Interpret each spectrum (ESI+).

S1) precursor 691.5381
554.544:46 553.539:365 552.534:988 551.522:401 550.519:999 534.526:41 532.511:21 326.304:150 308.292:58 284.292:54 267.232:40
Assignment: Best ion formula, uncertain: C37H76N2O7P+. Confidence 0.59. Retention 12.2 min.
Peak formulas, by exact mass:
267.232 = C17H31O2+
284.292 = C18H38NO+
308.292 = C20H38NO+
326.304 = C20H40NO2+

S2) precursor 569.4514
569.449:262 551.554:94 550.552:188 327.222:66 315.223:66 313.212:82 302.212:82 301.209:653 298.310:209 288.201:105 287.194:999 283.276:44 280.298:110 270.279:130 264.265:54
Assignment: Tentative formulas, best first: C32H61N2O6+ (score 0.15, explains 78%). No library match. Retention 11.4 min.

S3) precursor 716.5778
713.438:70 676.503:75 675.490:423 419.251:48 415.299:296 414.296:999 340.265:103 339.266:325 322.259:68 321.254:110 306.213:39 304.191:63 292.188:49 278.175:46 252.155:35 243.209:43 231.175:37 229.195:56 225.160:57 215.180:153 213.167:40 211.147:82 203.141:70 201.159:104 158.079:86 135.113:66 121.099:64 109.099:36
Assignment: [M+H]+ of C44H77NO6; a weak lead is CCCCCCCCCCCCCCCCCC(=O)OC1CCC2(C)C(CCC3C2CC(O)C2(C)C(C(C)CCC(=O)NCC(=O)O)CCC32)C1 or something close to it. Likely class: Steroids and steroid derivatives. Confidence 0.60. Retention 10.8 min.
Ranked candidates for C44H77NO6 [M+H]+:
CCCCCCCCCCCCCCCCCC(=O)OC1CCC2(C)C(CCC3C2CC(O)C2(C)C(C(C)CCC(=O)NCC(=O)O)CCC32)C1: 60%
none of these: 40%
Peak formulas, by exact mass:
121.099 = C9H13+
158.079 = C7H12NO3+
203.141 = C14H19O+
211.147 = C16H19+
225.160 = C17H21+
229.195 = C17H25+
243.209 = C18H27+
278.175 = C16H24NO3+
292.188 = C17H26NO3+
304.191 = C18H26NO3+
321.254 = C24H33+
339.266 = C24H35O+
414.296 = C26H40NO3+

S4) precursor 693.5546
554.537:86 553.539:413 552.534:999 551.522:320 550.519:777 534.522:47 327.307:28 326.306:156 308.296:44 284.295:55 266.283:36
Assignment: A weak lead: PE-Cer 35:0;O3, C37H77N2O7P, [M+H]+. Confidence 0.98. Retention 12.2 min.
Peak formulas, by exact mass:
284.295 = C18H38NO+
326.306 = C20H40NO2+
534.522 = C35H68NO2+
552.534 = C35H70NO3+

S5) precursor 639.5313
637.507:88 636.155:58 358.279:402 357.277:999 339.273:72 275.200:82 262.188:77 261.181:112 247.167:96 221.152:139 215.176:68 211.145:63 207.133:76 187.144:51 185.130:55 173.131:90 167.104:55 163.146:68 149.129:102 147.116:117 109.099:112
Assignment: Best ion formula, uncertain: C42H71O4+. Likely class: Steroids and steroid derivatives. Confidence 0.90. Retention 10.8 min.
Peak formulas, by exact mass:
109.099 = C8H13+
147.116 = C11H15+
163.146 = C12H19+
167.104 = C10H15O2+
173.131 = C13H17+
185.130 = C14H17+
211.145 = C16H19+
215.176 = C16H23+
221.152 = C14H21O2+
247.167 = C16H23O2+
261.181 = C17H25O2+
275.200 = C18H27O2+
357.277 = C24H37O2+

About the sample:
Organism: Homo sapiens
Mass spectrometer: maXis
Preparation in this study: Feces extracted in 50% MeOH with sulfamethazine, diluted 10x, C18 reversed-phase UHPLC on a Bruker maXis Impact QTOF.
Sample metadata: treatment: no buffer; extract: 50% methanol; clinical group: HIV infection with opioid and methamphetamine addiction; material: feces; method: C18 RP-UHPLC, Bruker maXis Impact
Study: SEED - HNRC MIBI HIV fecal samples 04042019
